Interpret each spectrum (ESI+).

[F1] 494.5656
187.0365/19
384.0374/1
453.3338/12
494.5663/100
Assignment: Best ion formula, uncertain: C34H72N+. Observed at 6.5 min.

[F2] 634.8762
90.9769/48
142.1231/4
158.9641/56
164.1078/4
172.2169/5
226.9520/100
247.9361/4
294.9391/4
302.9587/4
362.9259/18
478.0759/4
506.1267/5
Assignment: Reads as inorganic or metal-containing ion. Confidence 0.80. Observed at 7.4 min.

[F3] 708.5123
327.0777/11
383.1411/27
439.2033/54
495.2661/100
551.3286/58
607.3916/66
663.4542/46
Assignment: Mass differences fit C2H7N to 663.4542. Tentative formulas, best first: C44H71NO4P+ (score 0.10, explains 92%). Observed at 7.7 min.

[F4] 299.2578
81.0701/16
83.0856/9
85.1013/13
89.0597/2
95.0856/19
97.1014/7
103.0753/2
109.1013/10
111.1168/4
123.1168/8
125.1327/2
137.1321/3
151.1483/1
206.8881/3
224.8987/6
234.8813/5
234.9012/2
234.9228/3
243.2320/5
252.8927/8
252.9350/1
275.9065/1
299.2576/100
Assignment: A weak lead: MG 15:0, C18H36O4, [M+H-H2O]+. Confidence 0.61. Observed at 7.7 min.
Peak formulas, by exact mass: 299.2576: precursor | 243.2320: C15H31O2+ (loss of C3H4O) | 151.1483: C11H19+ | 137.1321: C10H17+ | 125.1327: C9H17+ | 123.1168: C9H15+ | 111.1168: C8H15+ | 109.1013: C8H13+ | 103.0753: C5H11O2+ | 97.1014: C7H13+ | 95.0856: C7H11+ | 85.1013: C6H13+ | 83.0856: C6H11+ | 81.0701: C6H9+

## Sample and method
Species: Bacillus subtilis
MS platform: Q-Exactive
Title: SystemWide MS course MZmine-GNPS tutorial Test Data
Repository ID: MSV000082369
